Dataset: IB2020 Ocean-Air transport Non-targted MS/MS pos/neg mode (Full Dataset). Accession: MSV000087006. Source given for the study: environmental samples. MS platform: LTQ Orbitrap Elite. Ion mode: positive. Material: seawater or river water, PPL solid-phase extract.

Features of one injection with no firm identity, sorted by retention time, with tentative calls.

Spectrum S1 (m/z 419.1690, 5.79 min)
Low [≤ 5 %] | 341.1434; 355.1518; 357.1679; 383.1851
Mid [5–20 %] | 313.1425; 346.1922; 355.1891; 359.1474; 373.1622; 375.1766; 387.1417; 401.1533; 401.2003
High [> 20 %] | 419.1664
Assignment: Tentative composition C22H27O8+. This scan alone may not settle the call.
Peaks: m/z 419.1664 C22H27O8+ precursor | m/z 387.1417 C21H23O7+ (CH4O lost) | m/z 373.1622 C21H25O6+ (CH2O2 lost) | m/z 359.1474 C20H23O6+ (C2H4O2 lost) | m/z 357.1679 C21H25O5+ (CH2O3 lost) | m/z 355.1518 C21H23O5+ (CH2O2 + H2O lost) | m/z 313.1425 C19H21O4+

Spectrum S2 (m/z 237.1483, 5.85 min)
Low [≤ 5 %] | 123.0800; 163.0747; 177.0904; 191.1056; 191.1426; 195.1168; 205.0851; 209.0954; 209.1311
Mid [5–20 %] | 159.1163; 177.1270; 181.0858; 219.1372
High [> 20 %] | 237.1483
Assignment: Ion C14H21O3+, likely [M+H]+ of C14H20O3; structure open. This scan alone may not settle the call.
Peaks: m/z 237.1483 C14H21O3+ precursor | m/z 219.1372 C14H19O2+ (H2O lost) | m/z 191.1426 C13H19O+ (CH2O2 lost) | m/z 191.1056 C12H15O2+ (C2H6O lost) | m/z 181.0858 C10H13O3+ (C4H8 lost) | m/z 177.1270 C12H17O+ (C2H4O2 lost) | m/z 177.0904 C11H13O2+ (C3H8O lost) | m/z 163.0747 C10H11O2+ (C4H10O lost) | m/z 159.1163 C12H15+ (C2H6O3 lost) | m/z 123.0800 C8H11O+

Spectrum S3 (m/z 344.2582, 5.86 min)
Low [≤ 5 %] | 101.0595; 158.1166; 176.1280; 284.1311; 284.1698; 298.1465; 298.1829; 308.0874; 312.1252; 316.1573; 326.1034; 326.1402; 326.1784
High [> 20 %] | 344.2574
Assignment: The ion is C22H34NO2+. This scan alone may not settle the call.

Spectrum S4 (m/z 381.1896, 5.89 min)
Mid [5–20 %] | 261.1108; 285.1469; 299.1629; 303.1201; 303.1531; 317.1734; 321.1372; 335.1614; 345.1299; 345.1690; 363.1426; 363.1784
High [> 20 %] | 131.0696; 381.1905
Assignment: Ion C20H29O7+, likely [M+H]+ of C20H28O7; structure open.
Peaks: m/z 381.1905 C20H29O7+ precursor | m/z 363.1784 C20H27O6+ (H2O lost) | m/z 345.1690 C20H25O5+ (2 H2O lost) | m/z 317.1734 C19H25O4+ (CH2O2 + H2O lost) | m/z 299.1629 C19H23O3+ (CH6O4 lost) | m/z 285.1469 C18H21O3+ (C2H8O4 lost) | m/z 261.1108 C15H17O4+ | m/z 131.0696 C6H11O3+

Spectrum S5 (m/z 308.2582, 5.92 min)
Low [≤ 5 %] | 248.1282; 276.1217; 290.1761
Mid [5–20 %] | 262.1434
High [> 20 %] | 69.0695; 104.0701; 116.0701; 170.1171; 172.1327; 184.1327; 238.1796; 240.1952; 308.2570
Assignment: Tentative composition C19H34NO2+.
Peaks: m/z 308.2570 C19H34NO2+ precursor | m/z 240.1952 C14H26NO2+ (C5H8 lost) | m/z 238.1796 C14H24NO2+ (C5H10 lost) | m/z 184.1327 C10H18NO2+ | m/z 172.1327 C9H18NO2+ | m/z 170.1171 C9H16NO2+ | m/z 116.0701 C5H10NO2+ | m/z 104.0701 C4H10NO2+ | m/z 69.0695 C5H9+

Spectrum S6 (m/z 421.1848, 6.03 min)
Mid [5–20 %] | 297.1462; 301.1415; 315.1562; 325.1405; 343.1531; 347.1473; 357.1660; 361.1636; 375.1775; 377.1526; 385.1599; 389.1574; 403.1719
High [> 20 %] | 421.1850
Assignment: The ion is C22H29O8+.

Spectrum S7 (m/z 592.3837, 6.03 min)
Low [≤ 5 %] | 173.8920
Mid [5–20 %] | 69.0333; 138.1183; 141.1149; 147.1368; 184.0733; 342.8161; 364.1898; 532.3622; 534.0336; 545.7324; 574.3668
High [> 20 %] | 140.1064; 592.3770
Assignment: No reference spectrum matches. No confident formula. Low-mass fragments fit 147.1368 C8H19O2+, 140.1064 C8H14NO+, 69.0333 C4H5O+.

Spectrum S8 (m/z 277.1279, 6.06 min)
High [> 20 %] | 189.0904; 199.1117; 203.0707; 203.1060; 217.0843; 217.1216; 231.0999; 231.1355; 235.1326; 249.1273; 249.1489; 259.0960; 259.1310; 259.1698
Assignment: Tentative composition C12H21O7+. This scan alone may not settle the call.

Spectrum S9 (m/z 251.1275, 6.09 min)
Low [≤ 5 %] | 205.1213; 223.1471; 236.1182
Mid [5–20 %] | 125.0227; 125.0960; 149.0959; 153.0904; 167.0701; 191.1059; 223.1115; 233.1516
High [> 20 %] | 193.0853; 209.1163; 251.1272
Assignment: Ion C14H19O4+, likely [M+H]+ of C14H18O4; structure open.
Peaks: m/z 251.1272 C14H19O4+ precursor | m/z 209.1163 C12H17O3+ (C2H2O lost) | m/z 205.1213 C13H17O2+ (CH2O2 lost) | m/z 193.0853 C11H13O3+ (C3H6O lost) | m/z 191.1059 C12H15O2+ (C2H4O2 lost) | m/z 167.0701 C9H11O3+ (C5H8O lost) | m/z 153.0904 C9H13O2+ (C5H6O2 lost) | m/z 149.0959 C10H13O+ | m/z 125.0960 C8H13O+ | m/z 125.0227 C6H5O3+

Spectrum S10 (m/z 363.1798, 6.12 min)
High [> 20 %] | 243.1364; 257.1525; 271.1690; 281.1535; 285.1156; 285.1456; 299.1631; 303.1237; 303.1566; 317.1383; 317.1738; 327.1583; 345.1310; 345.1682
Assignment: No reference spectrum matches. No confident formula. Mass differences fit H2O to 345.1682, 2 H2O to 327.1583, CH2O2 to 317.1738, CH2O2 + H2O to 299.1631.

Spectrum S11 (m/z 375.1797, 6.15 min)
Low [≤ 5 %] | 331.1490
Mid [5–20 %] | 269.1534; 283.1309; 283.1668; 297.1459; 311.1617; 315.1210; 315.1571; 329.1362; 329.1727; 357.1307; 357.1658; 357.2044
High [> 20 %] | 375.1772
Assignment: Ion C21H27O6+, likely [M+H]+ of C21H26O6; structure open.

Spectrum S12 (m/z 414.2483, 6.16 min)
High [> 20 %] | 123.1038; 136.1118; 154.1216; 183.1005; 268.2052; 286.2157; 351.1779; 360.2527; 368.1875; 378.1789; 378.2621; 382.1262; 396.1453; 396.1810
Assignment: Tentative composition C21H36NO7+. This scan alone may not settle the call.

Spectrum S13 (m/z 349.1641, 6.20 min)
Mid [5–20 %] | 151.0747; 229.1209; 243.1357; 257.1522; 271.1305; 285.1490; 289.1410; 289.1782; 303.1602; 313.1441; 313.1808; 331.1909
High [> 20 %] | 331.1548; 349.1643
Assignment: Ion C19H25O6+, likely [M+H]+ of C19H24O6; structure open.

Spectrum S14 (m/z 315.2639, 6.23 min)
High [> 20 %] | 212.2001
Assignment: Likely 2-[3-(decanoylamino)propyl-dimethylazaniumyl]acetate, CCCCCCCCCC(=O)NCCC[N+](C)(C)CC(=O)[O-] (C17H34N2O3, [M+H]+).
Peaks: m/z 212.2001 C13H26NO+
Chance of each structure for C17H34N2O3 [M+H]+: 2-[3-(decanoylamino)propyl-dimethylazaniumyl]acetate, CCCCCCCCCC(=O)NCCC[N+](C)(C)CC(=O)[O-] (72%) | other (28%)

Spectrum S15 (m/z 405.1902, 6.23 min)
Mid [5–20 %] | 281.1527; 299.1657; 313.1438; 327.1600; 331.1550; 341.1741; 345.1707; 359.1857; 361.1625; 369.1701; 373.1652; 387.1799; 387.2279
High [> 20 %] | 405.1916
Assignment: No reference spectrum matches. No confident formula. Mass differences fit CH2O2 + H2O to 341.1741.

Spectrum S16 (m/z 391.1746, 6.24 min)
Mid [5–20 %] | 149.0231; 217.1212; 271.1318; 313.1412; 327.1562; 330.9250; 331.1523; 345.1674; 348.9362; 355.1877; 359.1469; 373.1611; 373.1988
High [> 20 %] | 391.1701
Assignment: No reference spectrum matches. No confident formula. Mass differences fit CH4O to 359.1469, CH2O2 to 345.1674, C2H4O2 to 331.1523, CH2O2 + H2O to 327.1562.

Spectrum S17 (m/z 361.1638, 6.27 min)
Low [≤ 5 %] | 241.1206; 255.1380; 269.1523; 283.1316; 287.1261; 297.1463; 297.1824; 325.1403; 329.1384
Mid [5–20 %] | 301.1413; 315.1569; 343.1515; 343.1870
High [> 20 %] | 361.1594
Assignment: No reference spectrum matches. No confident formula. Mass differences fit H2O to 343.1515, CH2O2 to 315.1569, C2H4O2 to 301.1413, CH2O2 + H2O to 297.1463.

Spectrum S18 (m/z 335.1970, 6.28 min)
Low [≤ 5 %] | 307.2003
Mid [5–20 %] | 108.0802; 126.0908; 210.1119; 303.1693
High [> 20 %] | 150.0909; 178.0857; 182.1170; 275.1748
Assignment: Ion C18H27N2O4+, likely [M+H]+ of C18H26N2O4; structure open.
Peaks: m/z 307.2003 C17H27N2O3+ (CO lost) | m/z 303.1693 C17H23N2O3+ (CH4O lost) | m/z 275.1748 C16H23N2O2+ (C2H4O2 lost) | m/z 210.1119 C11H16NO3+ | m/z 182.1170 C10H16NO2+ | m/z 178.0857 C10H12NO2+ | m/z 150.0909 C9H12NO+ | m/z 126.0908 C7H12NO+ | m/z 108.0802 C7H10N+

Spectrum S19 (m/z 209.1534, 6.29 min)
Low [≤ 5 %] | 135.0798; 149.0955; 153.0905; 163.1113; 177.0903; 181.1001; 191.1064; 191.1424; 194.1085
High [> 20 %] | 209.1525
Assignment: Ion C13H21O2+, likely [M+H]+ of C13H20O2; structure open.
Peaks: m/z 209.1525 C13H21O2+ precursor | m/z 191.1424 C13H19O+ (H2O lost) | m/z 163.1113 C11H15O+ (C2H6O lost) | m/z 153.0905 C9H13O2+ (C4H8 lost) | m/z 149.0955 C10H13O+ (C3H8O lost) | m/z 135.0798 C9H11O+ (C4H10O lost)

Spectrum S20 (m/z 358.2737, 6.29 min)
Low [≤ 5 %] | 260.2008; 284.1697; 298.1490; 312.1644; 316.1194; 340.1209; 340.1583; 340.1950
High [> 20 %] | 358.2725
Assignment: Tentative composition C23H36NO2+. This scan alone may not settle the call.

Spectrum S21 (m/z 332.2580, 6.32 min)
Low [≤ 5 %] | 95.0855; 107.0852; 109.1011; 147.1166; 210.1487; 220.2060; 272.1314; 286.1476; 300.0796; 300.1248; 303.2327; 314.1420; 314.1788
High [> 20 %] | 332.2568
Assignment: The ion is C21H34NO2+.

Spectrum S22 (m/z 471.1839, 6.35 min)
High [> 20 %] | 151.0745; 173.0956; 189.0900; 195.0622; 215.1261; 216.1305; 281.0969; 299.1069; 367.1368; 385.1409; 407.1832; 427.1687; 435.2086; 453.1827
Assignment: The ion is C20H32NaO11+. Likely class: Carboxylic acids and derivatives. This scan alone may not settle the call.
Peaks: m/z 367.1368 C18H23O8+ | m/z 215.1261 C11H19O4+ | m/z 195.0622 C8H12NaO4+ | m/z 189.0900 C12H13O2+ | m/z 173.0956 C12H13O+ | m/z 151.0745 C9H11O2+

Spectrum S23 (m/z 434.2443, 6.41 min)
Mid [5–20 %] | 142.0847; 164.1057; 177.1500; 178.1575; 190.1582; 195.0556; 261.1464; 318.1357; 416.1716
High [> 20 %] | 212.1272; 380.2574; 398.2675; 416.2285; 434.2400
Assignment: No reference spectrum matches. No confident formula. Low-mass fragments fit 164.1057 C10H14NO+.

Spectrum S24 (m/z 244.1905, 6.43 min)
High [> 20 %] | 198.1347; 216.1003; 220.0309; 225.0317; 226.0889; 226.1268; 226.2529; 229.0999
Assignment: The ion is C13H26NO3+. This scan alone may not settle the call.

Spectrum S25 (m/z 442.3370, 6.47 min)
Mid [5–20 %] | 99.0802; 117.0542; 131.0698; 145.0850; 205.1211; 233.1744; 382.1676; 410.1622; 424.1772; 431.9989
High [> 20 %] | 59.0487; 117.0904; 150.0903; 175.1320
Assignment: Tentative composition C21H48NO8+. Likely class: Organooxygen compounds.
Peaks: m/z 233.1744 C12H25O4+ | m/z 205.1211 C13H17O2+ | m/z 175.1320 C9H19O3+ | m/z 150.0903 C9H12NO+ | m/z 145.0850 C7H13O3+ | m/z 131.0698 C6H11O3+ | m/z 117.0904 C6H13O2+ | m/z 117.0542 C5H9O3+ | m/z 99.0802 C6H11O+ | m/z 59.0487 C3H7O+

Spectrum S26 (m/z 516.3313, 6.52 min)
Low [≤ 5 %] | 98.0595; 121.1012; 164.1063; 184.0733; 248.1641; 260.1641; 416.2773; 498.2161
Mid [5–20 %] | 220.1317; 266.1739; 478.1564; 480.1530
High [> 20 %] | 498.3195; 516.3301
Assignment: Tentative composition C30H46NO6+.
Peaks: m/z 516.3301 C30H46NO6+ precursor | m/z 498.3195 C30H44NO5+ (H2O lost) | m/z 416.2773 C25H38NO4+ | m/z 266.1739 C15H24NO3+ | m/z 260.1641 C16H22NO2+ | m/z 248.1641 C15H22NO2+ | m/z 220.1317 C13H18NO2+ | m/z 164.1063 C10H14NO+ | m/z 121.1012 C9H13+ | m/z 98.0595 C5H8NO+

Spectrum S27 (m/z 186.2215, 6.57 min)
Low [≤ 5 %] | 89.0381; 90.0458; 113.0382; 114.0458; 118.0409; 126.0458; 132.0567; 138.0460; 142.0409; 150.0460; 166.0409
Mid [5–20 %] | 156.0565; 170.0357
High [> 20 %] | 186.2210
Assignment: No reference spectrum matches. No confident formula.

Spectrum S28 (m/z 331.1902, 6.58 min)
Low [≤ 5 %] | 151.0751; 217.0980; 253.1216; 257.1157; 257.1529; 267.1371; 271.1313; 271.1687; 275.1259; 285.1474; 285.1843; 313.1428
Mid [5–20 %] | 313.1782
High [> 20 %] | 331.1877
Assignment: Tentative composition C20H27O4+.
Peaks: m/z 331.1877 C20H27O4+ precursor | m/z 313.1782 C20H25O3+ (H2O lost) | m/z 285.1843 C19H25O2+ (CH2O2 lost) | m/z 285.1474 C18H21O3+ (C2H6O lost) | m/z 275.1259 C16H19O4+ (C4H8 lost) | m/z 271.1687 C18H23O2+ (C2H4O2 lost) | m/z 271.1313 C17H19O3+ (C3H8O lost) | m/z 267.1371 C18H19O2+ (C2H8O2 lost) | m/z 257.1529 C17H21O2+ (C3H6O2 lost) | m/z 257.1157 C16H17O3+ (C4H10O lost) | m/z 253.1216 C17H17O2+ (C3H10O2 lost) | m/z 151.0751 C9H11O2+

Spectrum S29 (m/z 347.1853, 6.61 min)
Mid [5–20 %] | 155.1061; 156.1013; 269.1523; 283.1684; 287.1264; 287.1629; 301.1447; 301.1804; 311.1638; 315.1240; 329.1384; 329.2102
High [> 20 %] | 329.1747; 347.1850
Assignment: Ion C20H27O5+, likely [M+H]+ of C20H26O5; structure open.
